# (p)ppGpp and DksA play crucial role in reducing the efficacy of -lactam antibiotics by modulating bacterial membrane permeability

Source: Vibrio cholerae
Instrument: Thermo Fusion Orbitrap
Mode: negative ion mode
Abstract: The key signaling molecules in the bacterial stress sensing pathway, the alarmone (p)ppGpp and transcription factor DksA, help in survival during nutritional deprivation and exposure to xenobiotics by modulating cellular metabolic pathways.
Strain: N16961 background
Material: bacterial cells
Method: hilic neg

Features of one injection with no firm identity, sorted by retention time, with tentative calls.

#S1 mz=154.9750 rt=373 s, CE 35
DOMINANT (> 70 %)	59.0135 [C2H3O2- loss of HO4P],78.9587 [O3P- loss of C2H4O3]
MINOR (10–30 %)	96.9692 [H2O4P- loss of C2H2O2]
TRACE (≤ 10 %)	76.9696
Annotation: [M-H]- of C2H5O6P; best candidate, uncertain: 2-Phosphoglycolic Acid, O=C(O)COP(=O)(O)O. Estimated probability 0.70.
Structure candidates for C2H5O6P [M-H]-, most likely first: 0.70 2-Phosphoglycolic Acid, O=C(O)COP(=O)(O)O; 0.30 not listed

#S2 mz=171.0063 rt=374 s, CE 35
DOMINANT (> 70 %)	78.9587 [O3P- loss of C3H8O3]
TRACE (≤ 10 %)	96.9693 [H2O4P- loss of C3H6O2],171.0059 [C3H8O6P- precursor]
Annotation: [M-H]- of C3H9O6P; best candidate, uncertain: Glycerol 3-phosphate, O=P(O)(O)OCC(O)CO. Estimated probability 0.53.
Structure candidates for C3H9O6P [M-H]-, most likely first: 0.53 Glycerol 3-phosphate, O=P(O)(O)OCC(O)CO; 0.23 Glycerol 2-phosphate, O=P(O)(O)OC(CO)CO; 0.24 not listed

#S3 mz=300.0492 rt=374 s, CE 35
DOMINANT (> 70 %)	78.9587 [O3P-]
MINOR (10–30 %)	300.0485 [C8H15NO9P- precursor]
TRACE (≤ 10 %)	96.9692 [H2O4P-]
Annotation: [M-H]- of C8H16NO9P; best candidate, uncertain: N-Acetyl-D-Glucosamine 6-Phosphate, CC(=O)NC1C(O)OC(COP(=O)(O)O)C(O)C1O. Likely class: Organooxygen compounds. Estimated probability 0.59.
Structure candidates for C8H16NO9P [M-H]-, most likely first: 0.59 N-Acetyl-D-Glucosamine 6-Phosphate, CC(=O)NC1C(O)OC(COP(=O)(O)O)C(O)C1O; 0.07 CC(=O)NC(C=O)C(O)C(O)C(O)COP(=O)(O)O; 0.34 not listed

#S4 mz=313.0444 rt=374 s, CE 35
DOMINANT (> 70 %)	96.9693 [H2O4P-]
MAJOR (30–70 %)	78.9587 [O3P-]
MINOR (10–30 %)	138.9797 [C2H4O5P-]
TRACE (≤ 10 %)	253.2169,313.0442 [C8H14N2O9P- precursor],101.0351,143.0458
Annotation: [M-H]- of C8H15N2O9P; best candidate, uncertain: Phosphoribosyl-N-formylglycineamide, O=CNCC(=O)NC1OC(COP(=O)(O)O)C(O)C1O. Estimated probability 0.67.
Structure candidates for C8H15N2O9P [M-H]-, most likely first: 0.67 Phosphoribosyl-N-formylglycineamide, O=CNCC(=O)NC1OC(COP(=O)(O)O)C(O)C1O; 0.03 O=CNCC(=O)NC1OCC(O)C(O)C1OP(=O)(O)O; 0.30 not listed

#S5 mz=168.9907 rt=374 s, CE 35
DOMINANT (> 70 %)	78.9587 [O3P- loss of C3H6O3]
MAJOR (30–70 %)	96.9693 [H2O4P- loss of C3H4O2]
Annotation: [M-H]- of C3H7O6P; best candidate, uncertain: Glyceraldehyde 3-phosphate, O=CC(O)COP(=O)(O)O. Estimated probability 0.61.
Structure candidates for C3H7O6P [M-H]-, most likely first: 0.61 Glyceraldehyde 3-phosphate, O=CC(O)COP(=O)(O)O; 0.39 not listed

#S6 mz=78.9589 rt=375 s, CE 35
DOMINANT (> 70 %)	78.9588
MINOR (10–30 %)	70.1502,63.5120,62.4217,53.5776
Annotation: Tentative composition O3P-. Possibly formed in the source.

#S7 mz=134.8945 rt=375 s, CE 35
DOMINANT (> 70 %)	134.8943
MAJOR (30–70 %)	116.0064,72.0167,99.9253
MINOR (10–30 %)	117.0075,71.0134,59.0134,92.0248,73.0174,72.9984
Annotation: Reads as inorganic or metal-containing ion. This scan alone may not settle the call. Estimated probability 0.78.

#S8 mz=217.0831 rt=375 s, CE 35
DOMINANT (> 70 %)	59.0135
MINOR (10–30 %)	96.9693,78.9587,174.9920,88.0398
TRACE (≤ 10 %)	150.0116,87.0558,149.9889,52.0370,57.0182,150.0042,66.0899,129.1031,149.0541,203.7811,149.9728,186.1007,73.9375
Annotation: Mass differences fit C5H7NO3 to 88.0398. Formula candidates: C8H13N2O5- (31% of fragment height). Under C8H13N2O5-: main product ions: 129.1031 C6H13N2O-, 88.0398 C3H6NO2-, 87.0558 C3H7N2O-, 59.0135 C2H3O2-.

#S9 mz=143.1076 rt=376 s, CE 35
DOMINANT (> 70 %)	59.0135 [C2H3O2- loss of C6H12]
MAJOR (30–70 %)	143.1074 [C8H15O2- precursor]
TRACE (≤ 10 %)	80.9163,78.9586
Annotation: C8H15O2-; most likely C8H16O2 as [M-H]-. No structure assigned. Estimated probability 0.84.
Structure candidates for C8H16O2 [M-H]-, most likely first: 0.09 octanoate, CCCCCCCC(=O)O; 0.06 Hexyl acetate, CCCCCCOC(C)=O; 0.03 3,3-dimethylhexanoic acid, CCCC(C)(C)CC(=O)O; 0.03 oct-4-ene-1,2-diol, CCCC=CCC(O)CO; 0.03 3,5-dimethylhexanoic acid, CC(C)CC(C)CC(=O)O; 0.76 not listed

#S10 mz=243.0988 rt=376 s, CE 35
DOMINANT (> 70 %)	59.0135 [C2H3O2-]
MAJOR (30–70 %)	96.9694,78.9587,145.0613 [C5H9N2O3- loss of C5H6O2],114.0555 [C5H8NO2-]
MINOR (10–30 %)	199.1081 [C9H15N2O3- loss of CO2],128.0346 [C5H6NO3-],225.0877 [C10H13N2O4- loss of H2O],127.0507 [C5H7N2O2-],146.0454 [C5H8NO4- loss of C5H7NO],102.0555 [C4H8NO2-],184.8996
TRACE (≤ 10 %)	136.9640,110.0777,97.8963,55.9794
Annotation: C10H15N2O5-; most likely C10H16N2O5 as [M-H]-. No structure assigned. This scan alone may not settle the call. Estimated probability 0.79.
Structure candidates for C10H16N2O5 [M-H]-, most likely first: 0.16 Prolylglutamic acid, O=C(O)CCC(NC(=O)C1CCCN1)C(=O)O; 0.03 Glu-Pro, NC(CCC(=O)O)C(=O)N1CCCC1C(=O)O; 0.81 not listed

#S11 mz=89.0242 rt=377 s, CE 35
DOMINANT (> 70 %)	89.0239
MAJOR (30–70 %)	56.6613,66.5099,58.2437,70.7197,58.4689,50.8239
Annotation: Tentative composition C3H5O3-. This scan alone may not settle the call. Some main peaks are unassigned, so the spectrum may be mixed.

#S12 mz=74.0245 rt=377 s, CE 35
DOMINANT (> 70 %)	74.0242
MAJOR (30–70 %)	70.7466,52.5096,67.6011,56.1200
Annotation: Composition C2H4NO2-; not identified further. Possibly formed in the source. Some main peaks are unassigned, so the spectrum may be mixed.

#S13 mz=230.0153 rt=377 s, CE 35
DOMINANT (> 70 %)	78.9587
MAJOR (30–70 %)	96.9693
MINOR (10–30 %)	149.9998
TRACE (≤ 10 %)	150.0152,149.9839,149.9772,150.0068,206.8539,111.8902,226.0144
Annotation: [M-H]- of C5H11O8P; best candidate, uncertain: Ribose-5-phosphate, O=CC(O)C(O)C(O)COP(=O)(O)O. What was isolated is the M+1 isotope of that ion. Estimated probability 0.55.

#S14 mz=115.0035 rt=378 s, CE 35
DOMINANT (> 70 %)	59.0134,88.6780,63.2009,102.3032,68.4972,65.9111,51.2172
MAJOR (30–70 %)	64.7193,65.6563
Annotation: Tentative composition C4H3O4-. This scan alone may not settle the call. Some main peaks are unassigned, so the spectrum may be mixed.

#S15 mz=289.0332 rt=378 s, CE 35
DOMINANT (> 70 %)	96.9693 [H2O4P-]
MAJOR (30–70 %)	78.9587 [O3P-]
TRACE (≤ 10 %)	199.0008 [C4H8O7P- loss of C3H6O3],138.9795 [C2H4O5P-],289.0330 [C7H14O10P- precursor]
Annotation: [M-H]- of C7H15O10P; best candidate, uncertain: Sedoheptulose 7-phosphate, O=C(CO)C(O)C(O)C(O)C(O)COP(=O)(O)O. Likely class: Organooxygen compounds. Estimated probability 0.56.
Structure candidates for C7H15O10P [M-H]-, most likely first: 0.56 Sedoheptulose 7-phosphate, O=C(CO)C(O)C(O)C(O)C(O)COP(=O)(O)O; 0.05 O=P(O)(O)OCC1OC(O)(CO)C(O)C(O)C1O; 0.39 not listed

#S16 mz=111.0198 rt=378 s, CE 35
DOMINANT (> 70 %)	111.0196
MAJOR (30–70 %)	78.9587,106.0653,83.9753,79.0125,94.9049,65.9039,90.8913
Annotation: Reads as inorganic or metal-containing ion. Estimated probability 0.65.
